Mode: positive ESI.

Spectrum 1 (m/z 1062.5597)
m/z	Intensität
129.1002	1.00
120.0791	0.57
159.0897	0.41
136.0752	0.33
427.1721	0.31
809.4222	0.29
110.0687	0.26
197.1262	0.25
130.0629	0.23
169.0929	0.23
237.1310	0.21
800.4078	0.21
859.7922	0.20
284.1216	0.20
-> Tentative composition C52H76N11O13+. (p = 0.54). tR 422 s.

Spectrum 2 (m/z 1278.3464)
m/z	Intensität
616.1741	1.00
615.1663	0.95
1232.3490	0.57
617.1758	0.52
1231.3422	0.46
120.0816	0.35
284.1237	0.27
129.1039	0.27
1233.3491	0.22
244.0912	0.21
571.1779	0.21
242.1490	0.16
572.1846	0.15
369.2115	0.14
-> Fragments with one fitting formula: 120.0816 C8H10N+. tR 436 s.

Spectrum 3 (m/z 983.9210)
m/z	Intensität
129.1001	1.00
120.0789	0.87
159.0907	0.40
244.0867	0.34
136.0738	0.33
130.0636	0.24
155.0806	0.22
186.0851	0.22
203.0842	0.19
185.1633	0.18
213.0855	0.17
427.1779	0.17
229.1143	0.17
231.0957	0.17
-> No annotation. tR 422 s.

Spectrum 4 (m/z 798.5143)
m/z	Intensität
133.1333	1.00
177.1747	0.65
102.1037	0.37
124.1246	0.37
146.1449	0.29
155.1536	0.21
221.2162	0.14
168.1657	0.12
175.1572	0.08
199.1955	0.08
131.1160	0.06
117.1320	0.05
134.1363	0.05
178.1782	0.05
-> Fragments with one fitting formula: 155.1536 C9H19N2+, 133.1333 C6H17N2O+. tR 372 s.

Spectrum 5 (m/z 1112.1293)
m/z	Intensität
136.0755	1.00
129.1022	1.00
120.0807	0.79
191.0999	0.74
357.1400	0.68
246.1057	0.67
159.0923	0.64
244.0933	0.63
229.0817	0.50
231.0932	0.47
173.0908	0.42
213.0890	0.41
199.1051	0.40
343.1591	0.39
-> Fragments with one fitting formula: 120.0807 C8H10N+. tR 424 s.

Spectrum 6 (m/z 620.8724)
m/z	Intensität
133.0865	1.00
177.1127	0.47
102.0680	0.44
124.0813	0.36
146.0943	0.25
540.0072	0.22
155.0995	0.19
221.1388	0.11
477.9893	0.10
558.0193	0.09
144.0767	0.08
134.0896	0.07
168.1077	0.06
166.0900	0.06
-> Likely inorganic or metal-containing ion. A better scan would help confirm this. (p = 0.78). tR 357 s.

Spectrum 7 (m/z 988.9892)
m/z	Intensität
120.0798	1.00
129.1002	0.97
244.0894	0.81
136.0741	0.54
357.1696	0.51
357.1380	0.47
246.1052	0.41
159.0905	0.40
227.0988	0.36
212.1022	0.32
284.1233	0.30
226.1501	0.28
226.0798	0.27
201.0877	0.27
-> Unassigned. tR 421 s.

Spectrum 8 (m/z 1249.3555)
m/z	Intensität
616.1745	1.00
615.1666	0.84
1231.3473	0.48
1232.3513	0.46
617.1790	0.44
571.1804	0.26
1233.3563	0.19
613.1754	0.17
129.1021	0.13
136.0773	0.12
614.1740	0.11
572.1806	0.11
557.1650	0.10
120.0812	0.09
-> Mass differences fit H2O to 1231.3473. Fragments with one fitting formula: 120.0812 C8H10N+. tR 439 s.

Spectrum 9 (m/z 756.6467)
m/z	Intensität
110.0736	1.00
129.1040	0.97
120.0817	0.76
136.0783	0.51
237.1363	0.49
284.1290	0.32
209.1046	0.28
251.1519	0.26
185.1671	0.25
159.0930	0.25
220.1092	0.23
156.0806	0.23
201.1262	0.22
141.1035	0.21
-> Fragments with one fitting formula: 156.0806 C11H10N+. tR 418 s.

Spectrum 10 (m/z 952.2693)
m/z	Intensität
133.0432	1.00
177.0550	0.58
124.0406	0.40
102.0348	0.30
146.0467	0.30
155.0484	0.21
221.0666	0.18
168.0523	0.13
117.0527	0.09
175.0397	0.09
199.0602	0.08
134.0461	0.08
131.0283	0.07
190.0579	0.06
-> Fragments with one fitting formula: 102.0348 C7H4N+. tR 384 s.

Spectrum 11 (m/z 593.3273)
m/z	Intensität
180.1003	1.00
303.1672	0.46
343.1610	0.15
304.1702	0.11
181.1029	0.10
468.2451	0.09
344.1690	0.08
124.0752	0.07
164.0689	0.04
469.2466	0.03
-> [M+H]+ of C33H44N4O6; a weak lead is Urobilinogen, CCC1=C(C)C(Cc2[nH]c(Cc3[nH]c(CC4NC(=O)C(C)=C4CC)c(C)c3CCC(=O)O)c(CCC(=O)O)c2C)NC1=O or something close to it. A better scan would help confirm this. (p = 0.51). tR 422 s.
Chance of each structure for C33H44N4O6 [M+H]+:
Urobilinogen, CCC1=C(C)C(Cc2[nH]c(Cc3[nH]c(CC4NC(=O)C(C)=C4CC)c(C)c3CCC(=O)O)c(CCC(=O)O)c2C)NC1=O, p=33%
something else, p=67%

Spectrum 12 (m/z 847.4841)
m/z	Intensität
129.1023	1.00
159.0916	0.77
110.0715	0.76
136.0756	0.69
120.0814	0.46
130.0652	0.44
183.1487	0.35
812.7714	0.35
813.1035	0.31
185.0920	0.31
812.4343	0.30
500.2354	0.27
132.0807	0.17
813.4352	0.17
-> Fragments with one fitting formula: 132.0807 C9H10N+, 130.0652 C9H8N+, 120.0814 C8H10N+. tR 398 s.

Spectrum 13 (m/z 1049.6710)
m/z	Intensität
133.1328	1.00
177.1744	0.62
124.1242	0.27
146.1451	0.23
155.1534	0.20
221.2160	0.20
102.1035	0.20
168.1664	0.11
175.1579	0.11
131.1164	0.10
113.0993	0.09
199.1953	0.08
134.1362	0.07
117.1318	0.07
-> Fragments with one fitting formula: 155.1534 C9H19N2+, 133.1328 C6H17N2O+, 102.1035 C4H12N3+. tR 373 s.

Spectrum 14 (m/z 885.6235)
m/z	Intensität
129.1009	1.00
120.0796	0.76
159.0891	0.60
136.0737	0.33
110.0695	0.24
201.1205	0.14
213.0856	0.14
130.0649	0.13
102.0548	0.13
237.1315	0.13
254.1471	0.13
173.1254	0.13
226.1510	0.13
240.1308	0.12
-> Fragments with one fitting formula: 130.0649 C9H8N+, 102.0548 C4H8NO2+. tR 421 s.

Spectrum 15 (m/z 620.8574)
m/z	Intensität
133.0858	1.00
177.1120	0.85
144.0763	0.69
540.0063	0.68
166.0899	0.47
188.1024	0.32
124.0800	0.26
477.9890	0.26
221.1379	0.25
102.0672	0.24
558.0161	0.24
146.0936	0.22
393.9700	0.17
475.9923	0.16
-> Likely inorganic or metal-containing ion. A better scan would help confirm this. (p = 0.78). tR 356 s.

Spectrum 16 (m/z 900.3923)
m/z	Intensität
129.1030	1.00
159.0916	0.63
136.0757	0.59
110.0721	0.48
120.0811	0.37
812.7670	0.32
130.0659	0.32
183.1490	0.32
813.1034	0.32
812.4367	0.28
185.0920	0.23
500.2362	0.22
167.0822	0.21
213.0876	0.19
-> Fragments with one fitting formula: 130.0659 C9H8N+, 129.1030 C6H13N2O+, 120.0811 C8H10N+. tR 398 s.

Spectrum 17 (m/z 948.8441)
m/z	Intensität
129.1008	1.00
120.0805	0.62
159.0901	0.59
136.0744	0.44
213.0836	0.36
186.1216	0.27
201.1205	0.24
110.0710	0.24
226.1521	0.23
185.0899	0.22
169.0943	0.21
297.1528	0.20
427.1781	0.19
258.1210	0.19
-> Fragments with one fitting formula: 120.0805 C8H10N+. tR 421 s.

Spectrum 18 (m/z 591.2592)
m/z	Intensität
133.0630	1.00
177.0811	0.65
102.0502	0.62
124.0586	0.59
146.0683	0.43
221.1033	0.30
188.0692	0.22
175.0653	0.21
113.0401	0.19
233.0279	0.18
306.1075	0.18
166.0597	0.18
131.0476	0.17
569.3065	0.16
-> Tentative formulas, best first: C30H38F3N4O3S+ (92% of fragment height). tR 391 s.

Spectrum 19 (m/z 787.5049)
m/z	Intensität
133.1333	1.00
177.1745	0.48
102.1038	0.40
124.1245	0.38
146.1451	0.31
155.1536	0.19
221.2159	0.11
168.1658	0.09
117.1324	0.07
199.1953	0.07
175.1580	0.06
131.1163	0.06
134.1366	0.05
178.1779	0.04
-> Fragments with one fitting formula: 155.1536 C9H19N2+, 133.1333 C6H17N2O+. tR 372 s.

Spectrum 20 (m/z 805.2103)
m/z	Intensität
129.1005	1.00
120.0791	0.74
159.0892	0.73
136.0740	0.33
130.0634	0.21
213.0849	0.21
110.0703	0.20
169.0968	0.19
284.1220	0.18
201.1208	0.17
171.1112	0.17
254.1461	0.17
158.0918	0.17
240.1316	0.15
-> Unknown. tR 422 s.

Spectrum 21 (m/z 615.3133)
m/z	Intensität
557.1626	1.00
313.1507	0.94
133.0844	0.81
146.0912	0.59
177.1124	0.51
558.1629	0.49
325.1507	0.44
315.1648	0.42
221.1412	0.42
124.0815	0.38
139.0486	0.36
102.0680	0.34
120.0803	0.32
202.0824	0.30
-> Tentative composition C33H44N4NaO6+. A better scan would help confirm this. (p = 0.73). tR 429 s.
Chance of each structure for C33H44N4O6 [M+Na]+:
Urobilinogen, CCC1=C(C)C(Cc2[nH]c(Cc3[nH]c(CC4NC(=O)C(C)=C4CC)c(C)c3CCC(=O)O)c(CCC(=O)O)c2C)NC1=O, p=30%
something else, p=70%

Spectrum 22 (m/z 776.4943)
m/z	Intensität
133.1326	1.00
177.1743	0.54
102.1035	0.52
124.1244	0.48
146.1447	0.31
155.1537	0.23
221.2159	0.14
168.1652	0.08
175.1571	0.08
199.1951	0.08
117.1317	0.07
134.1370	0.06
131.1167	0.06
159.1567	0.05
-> Fragments with one fitting formula: 155.1537 C9H19N2+, 133.1326 C6H17N2O+, 102.1035 C4H12N3+. tR 373 s.

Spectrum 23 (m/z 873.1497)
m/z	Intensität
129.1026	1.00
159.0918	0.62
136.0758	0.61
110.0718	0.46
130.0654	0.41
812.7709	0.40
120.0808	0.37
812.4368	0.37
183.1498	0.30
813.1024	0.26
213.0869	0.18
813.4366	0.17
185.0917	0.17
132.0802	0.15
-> Fragments with one fitting formula: 132.0802 C9H10N+, 130.0654 C9H8N+, 129.1026 C6H13N2O+, 120.0808 C8H10N+. tR 398 s.

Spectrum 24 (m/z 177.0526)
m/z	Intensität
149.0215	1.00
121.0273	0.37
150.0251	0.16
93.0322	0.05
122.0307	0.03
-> Mass differences fit C2H4 to 149.0215. [M+H-H2O]+ of C10H10O4; a weak lead is Monoethyl phthalate, CCOC(=O)c1ccccc1C(=O)O or something close to it. (p = 0.59). tR 406 s.
Chance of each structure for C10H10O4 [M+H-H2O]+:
Monoethyl phthalate, CCOC(=O)c1ccccc1C(=O)O, p=34%
something else, p=66%

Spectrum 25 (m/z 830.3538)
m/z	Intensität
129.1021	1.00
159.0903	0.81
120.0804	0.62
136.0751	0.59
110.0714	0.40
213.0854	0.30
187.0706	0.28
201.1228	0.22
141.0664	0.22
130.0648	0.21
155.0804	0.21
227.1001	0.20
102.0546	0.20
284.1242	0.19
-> Fragments with one fitting formula: 130.0648 C9H8N+, 120.0804 C8H10N+, 102.0546 C4H8NO2+. tR 423 s.

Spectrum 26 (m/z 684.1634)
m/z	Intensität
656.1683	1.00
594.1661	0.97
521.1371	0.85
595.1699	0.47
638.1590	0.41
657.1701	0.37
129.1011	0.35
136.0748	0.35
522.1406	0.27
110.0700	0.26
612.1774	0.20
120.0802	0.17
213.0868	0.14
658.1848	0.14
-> Mass differences fit CO to 656.1683, CH2O2 to 638.1590. Fragments with one fitting formula: 120.0802 C8H10N+. tR 439 s.

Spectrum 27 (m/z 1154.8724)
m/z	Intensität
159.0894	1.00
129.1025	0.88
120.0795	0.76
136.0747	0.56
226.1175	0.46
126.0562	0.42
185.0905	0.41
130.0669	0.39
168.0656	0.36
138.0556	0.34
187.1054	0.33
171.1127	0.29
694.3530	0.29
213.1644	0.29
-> Fragments with one fitting formula: 138.0556 C7H8NO2+. tR 429 s.

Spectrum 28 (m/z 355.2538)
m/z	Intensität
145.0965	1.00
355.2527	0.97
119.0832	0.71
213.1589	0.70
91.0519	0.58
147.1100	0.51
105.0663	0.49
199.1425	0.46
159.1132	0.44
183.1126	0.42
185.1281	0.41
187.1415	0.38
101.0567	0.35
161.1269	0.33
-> Unknown. tR 412 s.

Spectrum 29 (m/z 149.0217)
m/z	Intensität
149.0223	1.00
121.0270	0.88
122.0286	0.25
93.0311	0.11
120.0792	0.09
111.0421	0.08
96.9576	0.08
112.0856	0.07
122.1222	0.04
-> Mass differences fit CO to 121.0270. Composition C8H5O3+; not identified further. A better scan would help confirm this. (p = 0.91). tR 406 s.

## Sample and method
Species: Homo sapiens
Mass spectrometer: maXis
Method: aqueous extract, maXis
Material: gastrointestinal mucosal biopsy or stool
Title: Human dataset
